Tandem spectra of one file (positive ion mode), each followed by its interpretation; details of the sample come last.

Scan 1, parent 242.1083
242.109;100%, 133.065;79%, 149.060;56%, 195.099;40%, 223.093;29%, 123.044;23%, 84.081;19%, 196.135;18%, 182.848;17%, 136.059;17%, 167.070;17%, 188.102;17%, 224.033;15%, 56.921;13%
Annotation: No annotation. RT 161 s.

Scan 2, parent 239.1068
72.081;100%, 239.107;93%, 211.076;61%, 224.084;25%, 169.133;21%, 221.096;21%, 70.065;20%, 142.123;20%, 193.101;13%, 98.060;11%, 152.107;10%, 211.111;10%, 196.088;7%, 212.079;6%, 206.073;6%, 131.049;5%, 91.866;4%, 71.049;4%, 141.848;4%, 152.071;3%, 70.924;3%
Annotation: Precursor loses H2O to 221.096, CO to 211.111, C2H4 to 211.076, CH2O2 to 193.101. By mass alone: 142.123 C8H16NO+, 72.081 C4H10N+, 70.065 C4H8N+. Commonly read as 70.065 (proline immonium), though other structures fit. RT 169 s.

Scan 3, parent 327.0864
327.087;100% C18H15O6+ (precursor), 267.065;26% C16H11O4+, 199.075;11% C13H11O2+, 241.085;9% C15H13O3+, 308.222;9%, 123.045;7%, 68.997;7% C3HO2+, 91.867;7%, 245.069;7%
Annotation: Tentative composition C18H15O6+. Confidence 0.82. RT 191 s.

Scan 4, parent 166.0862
120.081;100% C8H10N+ phenylalanine immonium, 84.960;76%, 102.970;11%, 121.084;4%, 103.054;4%, 142.967;4%, 120.981;3%, 143.997;3%, 166.085;2% C9H12NO2+ (precursor), 125.986;2%, 107.049;2%, 124.087;2%, 115.964;2%, 131.049;2%, 79.055;1%, 107.086;1%, 148.087;1%, 107.061;1%, 102.022;1%
Annotation: [M+H]+ of C9H11NO2, probably Phenylalanine, NC(Cc1ccccc1)C(=O)O. Confidence 0.83. RT 296 s.
Ranked candidates for C9H11NO2 [M+H]+: Phenylalanine, NC(Cc1ccccc1)C(=O)O, p=0.83 | not listed, p=0.17

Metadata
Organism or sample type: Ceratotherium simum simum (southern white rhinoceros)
Mass spectrometer: Q Exactive
Preparation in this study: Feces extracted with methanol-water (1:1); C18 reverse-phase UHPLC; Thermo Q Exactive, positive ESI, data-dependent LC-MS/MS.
Run details: material: feces; extract: methanol-water (1:1); setting: zoo; method: C18 reverse phase, positive ESI, Q Exactive; latitude and longitude as deposited: 32.88 N, 117.23 W; sex: female; health: healthy
Project: SD Zoo - Rhino fecal samples 2019
Repository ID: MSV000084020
